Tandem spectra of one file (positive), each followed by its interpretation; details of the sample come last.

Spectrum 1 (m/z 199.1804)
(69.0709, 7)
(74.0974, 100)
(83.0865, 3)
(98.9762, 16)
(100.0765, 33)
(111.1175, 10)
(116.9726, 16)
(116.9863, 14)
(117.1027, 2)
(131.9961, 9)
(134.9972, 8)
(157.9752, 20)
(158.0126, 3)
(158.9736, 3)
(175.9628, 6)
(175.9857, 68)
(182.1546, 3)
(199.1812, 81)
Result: Fragments with one fitting formula: 111.1175 C8H15+, 100.0765 C5H10NO+. tR 451 s.

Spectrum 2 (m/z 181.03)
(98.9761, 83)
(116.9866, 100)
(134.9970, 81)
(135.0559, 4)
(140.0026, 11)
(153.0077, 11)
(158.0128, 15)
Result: Likely calcium adduct ion: CaC9H10Na+. Confidence 0.95. tR 451 s.

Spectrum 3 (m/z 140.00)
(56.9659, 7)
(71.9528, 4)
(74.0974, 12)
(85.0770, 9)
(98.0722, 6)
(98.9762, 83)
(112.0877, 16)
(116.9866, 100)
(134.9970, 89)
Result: Reads as inorganic or metal-containing ion. Confidence 0.80. tR 463 s.

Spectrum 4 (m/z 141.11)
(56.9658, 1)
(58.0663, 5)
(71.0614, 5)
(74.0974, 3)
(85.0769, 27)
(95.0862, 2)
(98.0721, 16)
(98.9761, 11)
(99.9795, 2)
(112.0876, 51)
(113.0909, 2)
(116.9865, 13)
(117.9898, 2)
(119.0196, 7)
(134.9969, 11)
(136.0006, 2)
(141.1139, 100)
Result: Unassigned. tR 467 s.

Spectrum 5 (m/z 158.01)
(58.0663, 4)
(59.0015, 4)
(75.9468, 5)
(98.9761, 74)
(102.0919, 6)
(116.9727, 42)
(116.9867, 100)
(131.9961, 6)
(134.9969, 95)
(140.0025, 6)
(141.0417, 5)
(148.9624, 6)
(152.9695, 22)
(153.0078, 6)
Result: Reads as inorganic or metal-containing ion. Confidence 0.80. tR 468 s.

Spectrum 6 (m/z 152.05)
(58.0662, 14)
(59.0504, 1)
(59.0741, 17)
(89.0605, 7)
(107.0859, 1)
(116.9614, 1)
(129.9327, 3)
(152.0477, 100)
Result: Fragments with one fitting formula: 89.0605 C4H9O2+. Often a marker: 89.0605 (polyethylene glycol unit); isomers are possible. tR 470 s.

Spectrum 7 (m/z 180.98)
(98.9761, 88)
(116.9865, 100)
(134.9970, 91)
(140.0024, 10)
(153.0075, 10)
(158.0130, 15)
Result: Likely calcium adduct ion: CaC4H3N3O3+. Confidence 0.65. tR 470 s.

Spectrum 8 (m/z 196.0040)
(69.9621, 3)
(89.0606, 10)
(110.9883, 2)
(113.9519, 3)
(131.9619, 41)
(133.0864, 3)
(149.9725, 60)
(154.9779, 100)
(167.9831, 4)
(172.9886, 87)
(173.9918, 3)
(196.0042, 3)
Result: Reads as inorganic or metal-containing ion. Confidence 0.80. tR 471 s.

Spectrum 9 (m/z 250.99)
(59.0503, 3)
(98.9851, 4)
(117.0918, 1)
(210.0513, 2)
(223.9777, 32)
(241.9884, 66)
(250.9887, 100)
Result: Reads as inorganic or metal-containing ion. Confidence 0.80. tR 474 s.

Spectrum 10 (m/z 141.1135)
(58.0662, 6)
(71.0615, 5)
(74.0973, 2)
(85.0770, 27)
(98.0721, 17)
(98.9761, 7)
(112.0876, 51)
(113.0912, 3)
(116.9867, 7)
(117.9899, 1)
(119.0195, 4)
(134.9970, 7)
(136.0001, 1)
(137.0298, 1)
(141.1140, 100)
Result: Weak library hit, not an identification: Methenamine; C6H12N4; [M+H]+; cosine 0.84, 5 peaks. Fragments with one fitting formula: 112.0876 C5H10N3+, 85.0770 C4H9N2+. tR 478 s.

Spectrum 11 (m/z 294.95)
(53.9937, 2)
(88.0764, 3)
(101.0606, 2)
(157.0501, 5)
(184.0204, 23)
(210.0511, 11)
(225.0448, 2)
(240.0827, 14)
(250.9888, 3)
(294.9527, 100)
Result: Fragments with one fitting formula: 88.0764 C4H10NO+. tR 479 s.

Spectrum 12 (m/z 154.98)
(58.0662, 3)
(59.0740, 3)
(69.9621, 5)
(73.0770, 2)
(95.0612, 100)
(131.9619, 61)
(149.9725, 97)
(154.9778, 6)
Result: Reads as inorganic or metal-containing ion. Confidence 0.80. tR 487 s.

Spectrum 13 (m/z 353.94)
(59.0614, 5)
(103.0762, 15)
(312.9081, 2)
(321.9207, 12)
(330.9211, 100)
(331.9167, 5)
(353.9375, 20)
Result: Reads as inorganic or metal-containing ion. Confidence 0.80. tR 489 s.

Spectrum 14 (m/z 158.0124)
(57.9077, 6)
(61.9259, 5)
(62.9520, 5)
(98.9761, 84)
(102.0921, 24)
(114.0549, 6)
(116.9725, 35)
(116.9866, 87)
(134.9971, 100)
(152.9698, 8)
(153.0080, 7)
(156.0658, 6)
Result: Reads as inorganic or metal-containing ion. Confidence 0.80. tR 490 s.

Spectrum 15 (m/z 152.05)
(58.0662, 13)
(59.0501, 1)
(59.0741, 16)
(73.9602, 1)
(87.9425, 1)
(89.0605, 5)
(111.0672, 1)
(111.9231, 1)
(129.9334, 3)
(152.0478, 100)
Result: Fragments with one fitting formula: 89.0605 C4H9O2+. Often a marker: 89.0605 (polyethylene glycol unit); isomers are possible. tR 491 s.

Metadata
Mass spectrometer: Q Exactive
Study design: A spectral library of chemical standards of compounds identified in root exudates of Avena barbata.
Preparation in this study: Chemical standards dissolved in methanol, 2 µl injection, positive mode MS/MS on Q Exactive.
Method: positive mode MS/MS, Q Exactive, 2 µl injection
Run type: standard
Material: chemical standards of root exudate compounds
Extract: methanol
Project: Library of exudate compounds
